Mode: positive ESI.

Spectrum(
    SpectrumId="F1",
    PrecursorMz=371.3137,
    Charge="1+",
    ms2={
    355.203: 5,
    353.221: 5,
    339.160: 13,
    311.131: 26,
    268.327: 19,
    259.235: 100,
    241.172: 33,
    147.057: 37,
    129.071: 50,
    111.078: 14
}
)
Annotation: Best ion formula, uncertain: C22H43O4+. A better scan would help confirm this. Much of the strong signal is not assigned to this ion. Observed at 11.8 min.

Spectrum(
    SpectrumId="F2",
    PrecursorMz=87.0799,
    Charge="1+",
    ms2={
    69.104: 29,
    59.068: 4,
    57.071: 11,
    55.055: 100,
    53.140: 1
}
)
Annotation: C5H11O+; most likely C5H10O as [M+H]+. No structure assigned. Likely class: Organooxygen compounds. A better scan would help confirm this. Observed at 11.8 min.
Candidates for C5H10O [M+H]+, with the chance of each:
- 0.06 Pentanal, CCCCC=O
- 0.05 2-Pentanone, CCCC(C)=O
- 0.04 Isovaleraldehyde, CC(C)CC=O
- 0.85 not listed
Peak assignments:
- 55.055 C4H7+
- 57.071 C4H9+

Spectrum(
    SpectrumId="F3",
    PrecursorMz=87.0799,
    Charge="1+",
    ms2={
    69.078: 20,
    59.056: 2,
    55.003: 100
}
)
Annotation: Best ion formula, uncertain: C5H11O+. A better scan would help confirm this. Much of the strong signal is not assigned to this ion. Observed at 11.8 min.

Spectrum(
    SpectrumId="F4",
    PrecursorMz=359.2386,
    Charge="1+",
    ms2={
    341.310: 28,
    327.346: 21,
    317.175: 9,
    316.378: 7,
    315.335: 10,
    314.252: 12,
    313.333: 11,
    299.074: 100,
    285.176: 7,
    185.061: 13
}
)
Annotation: Reads as siloxane background ion. A better scan would help confirm this. Observed at 11.8 min.

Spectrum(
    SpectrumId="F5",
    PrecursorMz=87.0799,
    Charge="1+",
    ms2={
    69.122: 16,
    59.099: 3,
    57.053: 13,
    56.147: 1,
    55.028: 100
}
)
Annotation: Ion formula C5H11O+; adduct and structure open. A better scan would help confirm this. Much of the strong signal is not assigned to this ion. Observed at 11.9 min.

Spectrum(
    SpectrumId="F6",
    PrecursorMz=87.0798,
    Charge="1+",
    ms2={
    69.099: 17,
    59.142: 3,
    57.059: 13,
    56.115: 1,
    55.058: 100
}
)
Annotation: Best ion formula, uncertain: C5H11O+. A better scan would help confirm this. Much of the strong signal is not assigned to this ion. Observed at 11.9 min.

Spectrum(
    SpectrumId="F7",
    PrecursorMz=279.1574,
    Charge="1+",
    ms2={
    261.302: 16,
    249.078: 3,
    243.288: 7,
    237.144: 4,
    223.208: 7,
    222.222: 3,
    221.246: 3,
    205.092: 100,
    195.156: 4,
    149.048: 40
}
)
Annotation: Best ion formula, uncertain: C16H23O4+. A better scan would help confirm this. Much of the strong signal is not assigned to this ion. Observed at 11.9 min.

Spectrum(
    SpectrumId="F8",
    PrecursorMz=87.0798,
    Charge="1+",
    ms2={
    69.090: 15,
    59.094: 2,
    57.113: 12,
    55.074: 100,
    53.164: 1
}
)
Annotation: Best ion formula, uncertain: C5H11O+. A better scan would help confirm this. Much of the strong signal is not assigned to this ion. Observed at 11.9 min.

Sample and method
Species: Homo sapiens
Mass spectrometer: LTQ Orbitrap Velos (Thermo Scientific)
Sample: material: maternal plasma
Project: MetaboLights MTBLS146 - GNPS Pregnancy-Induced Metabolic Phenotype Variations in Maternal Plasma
